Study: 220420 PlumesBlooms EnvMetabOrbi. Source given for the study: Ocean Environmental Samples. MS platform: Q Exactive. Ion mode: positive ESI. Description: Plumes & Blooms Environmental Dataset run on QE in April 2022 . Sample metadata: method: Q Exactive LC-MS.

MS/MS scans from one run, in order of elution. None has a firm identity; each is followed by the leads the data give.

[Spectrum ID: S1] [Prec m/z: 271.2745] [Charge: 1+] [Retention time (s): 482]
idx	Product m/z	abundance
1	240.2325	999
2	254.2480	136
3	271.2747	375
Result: [M+H]+ of C16H34N2O; a weak lead is N-[3-(methylamino)propyl]dodecanamide, CCCCCCCCCCCC(=O)NCCCNC or something close to it.
Structure candidates for C16H34N2O [M+H]+, most likely first: N-[3-(methylamino)propyl]dodecanamide, CCCCCCCCCCCC(=O)NCCCNC 0.67 | none of these 0.33
Assigned peaks: 271.2747: precursor | 254.2480: C16H32NO+ (NH3 lost) | 240.2325: C15H30NO+ (CH5N lost)

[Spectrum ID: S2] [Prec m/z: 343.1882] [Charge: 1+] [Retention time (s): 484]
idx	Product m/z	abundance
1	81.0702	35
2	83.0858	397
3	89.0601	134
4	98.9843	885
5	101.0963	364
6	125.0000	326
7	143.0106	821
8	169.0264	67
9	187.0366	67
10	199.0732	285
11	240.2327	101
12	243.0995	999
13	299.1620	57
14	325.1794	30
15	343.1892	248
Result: [M+H]+ of C14H31O7P; best candidate, uncertain: bis(2-butoxyethyl) 2-hydroxyethyl phosphate, CCCCOCCOP(=O)(OCCO)OCCOCCCC. Likely class: Organic phosphoric acids and derivatives.
Structure candidates for C14H31O7P [M+H]+, most likely first: bis(2-butoxyethyl) 2-hydroxyethyl phosphate, CCCCOCCOP(=O)(OCCO)OCCOCCCC 0.63 | CCCCOCCOCCOP(=O)(O)OCCOCCCC (in silico) 0.05 | none of these 0.32
Assigned peaks: 343.1892: precursor | 299.1620: C12H28O6P+ (C2H4O lost) | 243.0995: C8H20O6P+ | 199.0732: C6H16O5P+ | 187.0366: C4H12O6P+ | 169.0264: C4H10O5P+ | 143.0106: C2H8O5P+ | 125.0000: C2H6O4P+ | 101.0963: C6H13O+ | 98.9843: H4O4P+ | 89.0601: C4H9O2+ | 83.0858: C6H11+

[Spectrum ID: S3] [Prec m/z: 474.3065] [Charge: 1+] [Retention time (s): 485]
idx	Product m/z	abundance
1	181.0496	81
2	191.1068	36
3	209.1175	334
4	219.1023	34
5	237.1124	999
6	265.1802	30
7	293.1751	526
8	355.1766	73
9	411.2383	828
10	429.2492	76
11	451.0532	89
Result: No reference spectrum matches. Ranked ion formulas (unconfirmed): C24H44NO8+ (score 0.35, explains 75%).

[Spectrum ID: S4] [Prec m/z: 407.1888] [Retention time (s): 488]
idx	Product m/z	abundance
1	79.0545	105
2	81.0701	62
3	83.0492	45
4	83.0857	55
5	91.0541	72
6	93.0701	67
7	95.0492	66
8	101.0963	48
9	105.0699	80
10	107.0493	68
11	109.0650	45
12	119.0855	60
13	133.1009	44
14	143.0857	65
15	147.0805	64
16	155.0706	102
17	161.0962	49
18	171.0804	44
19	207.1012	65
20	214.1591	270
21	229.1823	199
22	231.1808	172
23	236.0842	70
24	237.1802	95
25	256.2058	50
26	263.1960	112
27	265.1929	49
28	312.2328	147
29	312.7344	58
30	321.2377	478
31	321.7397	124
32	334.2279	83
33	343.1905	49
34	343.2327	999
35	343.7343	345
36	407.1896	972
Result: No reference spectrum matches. No formula scored well. Low-mass fragments fit 155.0706 C8H11O3+, 143.0857 C11H11+, 119.0855 C9H11+, 107.0493 C7H7O+, 105.0699 C8H9+, 95.0492 C6H7O+, 93.0701 C7H9+, 91.0541 C7H7+, 83.0857 C6H11+, 81.0701 C6H9+, 79.0545 C6H7+.

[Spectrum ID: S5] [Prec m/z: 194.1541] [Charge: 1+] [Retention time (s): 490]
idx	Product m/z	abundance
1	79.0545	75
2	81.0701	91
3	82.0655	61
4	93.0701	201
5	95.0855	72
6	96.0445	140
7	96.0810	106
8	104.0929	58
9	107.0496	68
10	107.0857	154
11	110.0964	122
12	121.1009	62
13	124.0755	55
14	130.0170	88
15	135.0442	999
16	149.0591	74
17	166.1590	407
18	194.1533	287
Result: Tentative composition C12H20NO+.
Structure candidates for C12H19NO [M+H]+, most likely first: 12-oxa-13-azabicyclo[9.2.1]tetradeca-1(13),11(14)-diene, c1c2noc1CCCCCCCCC2 0.04 | 2-carene-8-acetamide, CC(=O)NCC1(C)C2C=C(C)CCC21 0.04 | 1,2-dimethyl-5-(2-methylbutylidene)-2H-pyridin-6-one, CCC(C)C=C1C=CC(C)N(C)C1=O 0.03 | 3-hept-1-enylidenepiperidin-2-one, CCCCCC=C=C1CCCNC1=O 0.03 | none of these 0.86
Assigned peaks: 194.1533: precursor | 166.1590: C11H20N+ (CO lost) | 124.0755: C7H10NO+ (C5H10 lost) | 121.1009: C9H13+ (C3H7NO lost) | 110.0964: C7H12N+ (C5H8O lost) | 107.0857: C8H11+ (C4H9NO lost) | 107.0496: C7H7O+ (C5H13N lost) | 96.0810: C6H10N+ (C6H10O lost) | 96.0445: C5H6NO+ (C7H14 lost) | 95.0855: C7H11+ (C5H9NO lost) | 93.0701: C7H9+ | 82.0655: C5H8N+ | 81.0701: C6H9+ | 79.0545: C6H7+

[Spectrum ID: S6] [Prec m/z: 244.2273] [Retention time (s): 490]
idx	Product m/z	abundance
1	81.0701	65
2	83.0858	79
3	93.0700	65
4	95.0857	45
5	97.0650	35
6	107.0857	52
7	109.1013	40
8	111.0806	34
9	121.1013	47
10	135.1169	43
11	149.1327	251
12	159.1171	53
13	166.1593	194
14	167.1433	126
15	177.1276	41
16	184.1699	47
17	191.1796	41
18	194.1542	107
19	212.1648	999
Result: Ion formula C14H30NO2+; adduct and structure open. Some main peaks are unassigned, so the spectrum may be mixed.

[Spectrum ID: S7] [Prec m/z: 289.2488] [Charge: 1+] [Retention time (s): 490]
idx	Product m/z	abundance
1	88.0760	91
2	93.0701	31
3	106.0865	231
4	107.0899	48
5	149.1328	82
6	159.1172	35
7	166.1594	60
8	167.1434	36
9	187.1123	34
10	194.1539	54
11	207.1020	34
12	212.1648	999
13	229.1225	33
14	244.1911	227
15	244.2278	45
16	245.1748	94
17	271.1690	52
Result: Tentative composition C15H33N2O3+. This scan alone may not settle the call.
Assigned peaks: 244.2278: C14H30NO2+ (CH3NO lost) | 244.1911: C13H26NO3+ (C2H7N lost) | 212.1648: C12H22NO2+ (C3H11NO lost) | 194.1539: C12H20NO+ (C3H13NO2 lost) | 149.1328: C11H17+ | 106.0865: C4H12NO2+ | 88.0760: C4H10NO+

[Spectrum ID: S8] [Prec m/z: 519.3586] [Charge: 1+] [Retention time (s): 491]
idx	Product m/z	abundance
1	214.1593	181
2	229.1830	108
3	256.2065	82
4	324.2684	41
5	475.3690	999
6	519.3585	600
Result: Ion C33H47N2O3+, likely [M+H]+ of C33H46N2O3; structure open.
Assigned peaks: 519.3585: precursor | 475.3690: C32H47N2O+ (CO2 lost) | 324.2684: C23H34N+ | 256.2065: C18H26N+ | 229.1830: C16H23N+• | 214.1593: C15H20N+

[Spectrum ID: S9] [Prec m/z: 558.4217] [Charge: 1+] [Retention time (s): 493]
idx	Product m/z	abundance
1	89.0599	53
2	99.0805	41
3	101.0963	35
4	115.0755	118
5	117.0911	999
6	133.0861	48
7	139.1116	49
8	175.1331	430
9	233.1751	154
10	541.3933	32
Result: [M+NH4]+ of C27H56O10; best candidate, uncertain: PPG (9), CC(O)COC(C)COC(C)COC(C)COC(C)COC(C)COC(C)COC(C)COC(C)CO.
Structure candidates for C27H56O10 [M+NH4]+, most likely first: PPG (9), CC(O)COC(C)COC(C)COC(C)COC(C)COC(C)COC(C)COC(C)COC(C)CO 0.66 | none of these 0.34
Assigned peaks: 233.1751: C12H25O4+ | 175.1331: C9H19O3+ | 139.1116: C9H15O+ | 133.0861: C6H13O3+ | 117.0911: C6H13O2+ | 115.0755: C6H11O2+ | 99.0805: C6H11O+ | 89.0599: C4H9O2+

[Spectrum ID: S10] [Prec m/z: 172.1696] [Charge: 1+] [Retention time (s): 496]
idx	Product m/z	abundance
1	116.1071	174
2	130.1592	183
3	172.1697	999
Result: Ion C10H22NO+, likely [M+H]+ of C10H21NO; structure open. Likely class: Carboxylic acids and derivatives.
Structure candidates for C10H21NO [M+H]+, most likely first: N,N-Dibutylacetamide, CCCCN(CCCC)C(C)=O 0.39 | none of these 0.61
Assigned peaks: 172.1697: precursor | 130.1592: C8H20N+ (C2H2O lost) | 116.1071: C6H14NO+ (C4H8 lost)

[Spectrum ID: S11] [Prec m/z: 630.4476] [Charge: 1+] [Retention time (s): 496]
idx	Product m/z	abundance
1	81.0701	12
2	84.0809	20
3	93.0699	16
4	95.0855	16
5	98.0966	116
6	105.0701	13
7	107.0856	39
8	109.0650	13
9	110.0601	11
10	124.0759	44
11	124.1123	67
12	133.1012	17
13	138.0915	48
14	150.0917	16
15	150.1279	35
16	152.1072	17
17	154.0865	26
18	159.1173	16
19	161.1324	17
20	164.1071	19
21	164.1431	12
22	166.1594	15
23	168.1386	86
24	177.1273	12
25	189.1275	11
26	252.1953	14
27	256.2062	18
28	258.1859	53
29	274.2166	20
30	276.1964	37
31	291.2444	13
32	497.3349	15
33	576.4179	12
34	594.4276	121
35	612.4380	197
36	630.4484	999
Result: Ion C36H60N3O6+, likely [M+H]+ of C36H59N3O6; structure open.
Assigned peaks: 630.4484: precursor | 612.4380: C36H58N3O5+ (H2O lost) | 594.4276: C36H56N3O4+ (2 H2O lost) | 576.4179: C36H54N3O3+ (3 H2O lost) | 276.1964: C17H26NO2+ | 274.2166: C18H28NO+ | 258.1859: C17H24NO+ | 256.2062: C18H26N+ | 252.1953: C15H26NO2+ | 189.1275: C13H17O+ | 177.1273: C12H17O+ | 168.1386: C10H18NO+ | 166.1594: C11H20N+ | 164.1431: C11H18N+ | 164.1071: C10H14NO+ | 161.1324: C12H17+ | 159.1173: C12H15+ | 154.0865: C8H12NO2+ | 152.1072: C9H14NO+ | 150.1279: C10H16N+ | 150.0917: C9H12NO+ | 138.0915: C8H12NO+ | 133.1012: C10H13+ | 124.1123: C8H14N+ | 124.0759: C7H10NO+ | 110.0601: C6H8NO+ | 109.0650: C7H9O+ | 107.0856: C8H11+ | 105.0701: C8H9+ | 98.0966: C6H12N+ | 95.0855: C7H11+ | 93.0699: C7H9+ | 84.0809: C5H10N+ | 81.0701: C6H9+

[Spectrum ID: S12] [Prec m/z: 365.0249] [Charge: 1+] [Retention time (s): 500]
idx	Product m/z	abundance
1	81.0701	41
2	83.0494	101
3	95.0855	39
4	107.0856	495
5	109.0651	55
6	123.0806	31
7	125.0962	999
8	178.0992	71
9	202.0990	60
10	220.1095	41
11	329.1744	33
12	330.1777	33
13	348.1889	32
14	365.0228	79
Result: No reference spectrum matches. Ranked ion formulas (unconfirmed): C17H14ClO5S+ (score 0.24, explains 79%); C14H14BrN4O3+ (score 0.11, explains 79%). Low-mass fragments fit 125.0962 C8H13O+, 109.0651 C7H9O+, 107.0856 C8H11+, 83.0494 C5H7O+.

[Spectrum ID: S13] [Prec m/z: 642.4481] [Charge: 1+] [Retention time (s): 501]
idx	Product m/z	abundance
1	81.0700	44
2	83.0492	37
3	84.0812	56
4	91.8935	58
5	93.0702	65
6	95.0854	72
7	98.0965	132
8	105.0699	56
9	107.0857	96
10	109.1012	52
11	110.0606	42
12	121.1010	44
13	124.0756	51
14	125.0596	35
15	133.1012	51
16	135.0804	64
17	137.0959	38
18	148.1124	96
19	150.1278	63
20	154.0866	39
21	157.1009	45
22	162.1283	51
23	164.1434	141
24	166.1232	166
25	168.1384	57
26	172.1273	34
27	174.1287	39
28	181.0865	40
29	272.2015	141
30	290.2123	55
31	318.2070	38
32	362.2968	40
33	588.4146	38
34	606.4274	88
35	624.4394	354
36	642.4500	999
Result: Tentative composition C37H60N3O6+.
Assigned peaks: 642.4500: precursor | 624.4394: C37H58N3O5+ (H2O lost) | 606.4274: C37H56N3O4+ (2 H2O lost) | 588.4146: C34H56N2O6+• | 362.2968: C27H38+• | 318.2070: C19H28NO3+ | 290.2123: C18H28NO2+ | 272.2015: C18H26NO+ | 181.0865: C10H13O3+ | 174.1287: C12H16N+ | 168.1384: C10H18NO+ | 166.1232: C10H16NO+ | 164.1434: C11H18N+ | 162.1283: C11H16N+ | 157.1009: C12H13+ | 154.0866: C8H12NO2+ | 150.1278: C10H16N+ | 148.1124: C10H14N+ | 137.0959: C9H13O+ | 135.0804: C9H11O+ | 133.1012: C10H13+ | 125.0596: C7H9O2+ | 124.0756: C7H10NO+ | 121.1010: C9H13+ | 110.0606: C6H8NO+ | 109.1012: C8H13+ | 107.0857: C8H11+ | 105.0699: C8H9+ | 98.0965: C6H12N+ | 95.0854: C7H11+ | 93.0702: C7H9+ | 84.0812: C5H10N+ | 83.0492: C5H7O+ | 81.0700: C6H9+

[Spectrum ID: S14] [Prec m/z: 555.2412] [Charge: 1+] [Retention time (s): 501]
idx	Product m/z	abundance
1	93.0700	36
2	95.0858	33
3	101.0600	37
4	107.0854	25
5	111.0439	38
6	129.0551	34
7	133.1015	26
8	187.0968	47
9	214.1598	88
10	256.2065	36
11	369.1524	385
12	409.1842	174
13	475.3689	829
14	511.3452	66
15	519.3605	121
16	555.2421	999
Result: Ion C25H40NaO12+, likely [M+Na]+ of C25H40O12; structure open.

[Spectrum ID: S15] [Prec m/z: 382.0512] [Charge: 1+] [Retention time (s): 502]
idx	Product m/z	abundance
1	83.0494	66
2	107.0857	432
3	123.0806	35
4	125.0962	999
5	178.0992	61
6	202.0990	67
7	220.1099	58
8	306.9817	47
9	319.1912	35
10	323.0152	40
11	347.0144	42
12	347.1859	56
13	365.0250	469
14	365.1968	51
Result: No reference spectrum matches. Ranked ion formulas (unconfirmed): C17H17ClNO5S+ (score 0.48, explains 80%). Neutral losses: NH3 to 365.0250. Low-mass fragments fit 125.0962 C8H13O+, 107.0857 C8H11+, 83.0494 C5H7O+.

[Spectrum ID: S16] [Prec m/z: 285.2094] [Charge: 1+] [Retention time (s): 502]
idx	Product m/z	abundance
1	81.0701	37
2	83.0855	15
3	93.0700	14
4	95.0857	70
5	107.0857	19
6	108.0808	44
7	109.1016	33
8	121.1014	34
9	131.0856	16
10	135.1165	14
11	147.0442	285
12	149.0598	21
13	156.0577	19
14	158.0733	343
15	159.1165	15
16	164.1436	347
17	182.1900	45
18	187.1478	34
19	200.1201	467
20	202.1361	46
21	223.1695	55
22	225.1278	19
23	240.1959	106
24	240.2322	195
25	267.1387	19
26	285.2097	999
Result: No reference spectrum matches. No formula scored well. Low-mass fragments fit 164.1436 C11H18N+, 121.1014 C9H13+, 109.1016 C8H13+, 108.0808 C7H10N+, 95.0857 C7H11+, 81.0701 C6H9+.
